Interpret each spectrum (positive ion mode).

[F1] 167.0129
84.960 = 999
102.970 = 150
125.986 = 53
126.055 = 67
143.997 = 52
Probably not a sample metabolite as such: calcium adduct ion, CaC5H7N2O2+. Eluted at 224 s.

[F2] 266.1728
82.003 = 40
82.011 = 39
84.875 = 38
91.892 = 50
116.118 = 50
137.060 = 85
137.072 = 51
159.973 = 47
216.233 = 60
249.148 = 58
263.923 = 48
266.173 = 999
Ion formula probably C13H25NNaO3+. Another ion of the same compound would help confirm this. Eluted at 219 s.

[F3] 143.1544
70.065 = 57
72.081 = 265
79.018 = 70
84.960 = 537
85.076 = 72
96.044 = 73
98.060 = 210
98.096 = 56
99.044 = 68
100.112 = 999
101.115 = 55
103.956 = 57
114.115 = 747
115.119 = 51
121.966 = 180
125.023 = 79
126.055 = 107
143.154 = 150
Ion C8H19N2+, likely [M+H]+ of C8H18N2; structure open. Eluted at 226 s.
Annotated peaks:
143.154 = precursor
100.112 = C6H14N+ (C2H5N lost)
98.096 = C6H12N+ (C2H7N lost)
85.076 = C4H9N2+ (C4H10 lost)
72.081 = C4H10N+ (C4H9N lost)
70.065 = C4H8N+ (C4H11N lost)

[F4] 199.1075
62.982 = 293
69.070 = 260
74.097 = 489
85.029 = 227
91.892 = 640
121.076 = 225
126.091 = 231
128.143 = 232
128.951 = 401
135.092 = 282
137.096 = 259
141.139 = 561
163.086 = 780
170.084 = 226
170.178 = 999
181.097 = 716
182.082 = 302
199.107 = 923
Ion formula probably C9H15N2O3+. Eluted at 227 s.

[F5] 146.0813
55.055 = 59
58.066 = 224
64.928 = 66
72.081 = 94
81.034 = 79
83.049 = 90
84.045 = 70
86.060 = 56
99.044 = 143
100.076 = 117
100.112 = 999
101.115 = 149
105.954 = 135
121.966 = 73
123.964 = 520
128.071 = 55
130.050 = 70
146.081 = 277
Ion formula probably C6H12NO3+. Some main peaks are unassigned, so the spectrum may be mixed. Eluted at 229 s.

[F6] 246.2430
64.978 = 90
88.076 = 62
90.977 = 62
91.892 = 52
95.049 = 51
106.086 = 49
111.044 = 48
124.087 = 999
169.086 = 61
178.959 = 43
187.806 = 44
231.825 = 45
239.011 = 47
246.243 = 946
Ion formula probably C14H32NO2+. Eluted at 225 s.

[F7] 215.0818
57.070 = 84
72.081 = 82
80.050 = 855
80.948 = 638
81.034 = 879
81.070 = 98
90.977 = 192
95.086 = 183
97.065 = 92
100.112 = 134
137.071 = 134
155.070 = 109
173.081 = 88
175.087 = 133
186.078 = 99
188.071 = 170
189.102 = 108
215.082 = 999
Composition C12H11N2O2+; not identified further. This scan alone may not settle the call. Eluted at 210 s.
Annotated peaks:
215.082 = precursor
188.071 = C11H10NO2+ (HCN lost)
186.078 = C11H10N2O+•
81.034 = C5H5O+
80.050 = C5H6N+

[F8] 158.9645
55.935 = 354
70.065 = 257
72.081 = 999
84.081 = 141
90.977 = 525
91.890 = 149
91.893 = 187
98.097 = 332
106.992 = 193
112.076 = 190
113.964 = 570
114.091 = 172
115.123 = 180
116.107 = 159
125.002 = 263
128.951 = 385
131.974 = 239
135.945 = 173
No annotation. Eluted at 215 s.

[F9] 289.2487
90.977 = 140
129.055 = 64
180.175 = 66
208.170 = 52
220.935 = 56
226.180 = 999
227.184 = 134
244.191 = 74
Ion formula probably C15H33N2O3+. Eluted at 219 s.
Annotated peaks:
244.191 = C13H26NO3+ (C2H7N lost)
226.180 = C13H24NO2+ (C2H9NO lost)
208.170 = C13H22NO+ (C2H11NO2 lost)
180.175 = C12H22N+
129.055 = C6H9O3+

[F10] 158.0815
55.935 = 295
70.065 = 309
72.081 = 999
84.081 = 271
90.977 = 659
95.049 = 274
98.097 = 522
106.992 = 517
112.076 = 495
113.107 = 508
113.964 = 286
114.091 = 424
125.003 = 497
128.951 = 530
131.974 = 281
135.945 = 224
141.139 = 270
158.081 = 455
Ion C7H12NO3+, likely [M+H]+ of C7H11NO3; structure open. Eluted at 213 s.

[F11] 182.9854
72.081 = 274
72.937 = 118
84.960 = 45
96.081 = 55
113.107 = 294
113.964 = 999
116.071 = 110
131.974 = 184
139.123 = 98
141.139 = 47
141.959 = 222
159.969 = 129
Reads as inorganic or metal-containing ion. Eluted at 229 s.

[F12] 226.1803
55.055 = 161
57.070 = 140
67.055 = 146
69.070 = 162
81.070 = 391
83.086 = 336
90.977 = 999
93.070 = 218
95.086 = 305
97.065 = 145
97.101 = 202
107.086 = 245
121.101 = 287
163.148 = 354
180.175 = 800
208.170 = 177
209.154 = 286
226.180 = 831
Ion formula probably C13H24NO2+. Eluted at 219 s.
Annotated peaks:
226.180 = precursor
209.154 = C13H21O2+ (NH3 lost)
208.170 = C13H22NO+ (H2O lost)
180.175 = C12H22N+ (CH2O2 lost)
163.148 = C12H19+ (CH5NO2 lost)
121.101 = C9H13+
107.086 = C8H11+
97.101 = C7H13+
97.065 = C6H9O+
95.086 = C7H11+
93.070 = C7H9+
83.086 = C6H11+
81.070 = C6H9+
69.070 = C5H9+
67.055 = C5H7+
57.070 = C4H9+
55.055 = C4H7+

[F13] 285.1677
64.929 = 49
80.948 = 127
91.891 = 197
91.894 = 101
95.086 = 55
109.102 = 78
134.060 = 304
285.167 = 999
Fragments with one fitting formula: 109.102 C8H13+, 95.086 C7H11+. Eluted at 220 s.

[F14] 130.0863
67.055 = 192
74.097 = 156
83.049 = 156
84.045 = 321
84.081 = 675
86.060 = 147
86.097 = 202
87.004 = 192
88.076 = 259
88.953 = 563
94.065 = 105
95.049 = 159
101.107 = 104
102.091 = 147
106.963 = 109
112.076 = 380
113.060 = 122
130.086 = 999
Ion C6H12NO2+, likely [M+H]+ of C6H11NO2; structure open. Eluted at 225 s.
Annotated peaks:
130.086 = precursor
113.060 = C6H9O2+ (NH3 lost)
112.076 = C6H10NO+ (H2O lost)
102.091 = C5H12NO+ (CO lost)
95.049 = C6H7O+ (H2O + NH3 lost)
94.065 = C6H8N+ (2 H2O lost)
88.076 = C4H10NO+ (C2H2O lost)
86.097 = C5H12N+ (CO2 lost)
86.060 = C4H8NO+ (C2H4O lost)
84.081 = C5H10N+ (CH2O2 lost)
84.045 = C4H6NO+ (C2H6O lost)
83.049 = C5H7O+ (CH5NO lost)
74.097 = C4H12N+ (C2O2 lost)
67.055 = C5H7+ (CH5NO2 lost)

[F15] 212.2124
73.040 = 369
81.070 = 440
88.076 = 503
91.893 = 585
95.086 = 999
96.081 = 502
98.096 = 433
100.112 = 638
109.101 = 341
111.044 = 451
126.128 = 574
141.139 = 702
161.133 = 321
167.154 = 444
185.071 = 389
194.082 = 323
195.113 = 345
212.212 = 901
Ion formula probably C12H26N3+. This scan alone may not settle the call. Eluted at 215 s.

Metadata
Organism or sample type: Homo sapiens
Instrument: Q Exactive
Study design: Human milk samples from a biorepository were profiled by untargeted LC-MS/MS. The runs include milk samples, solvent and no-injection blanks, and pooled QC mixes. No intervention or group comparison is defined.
Material: human milk
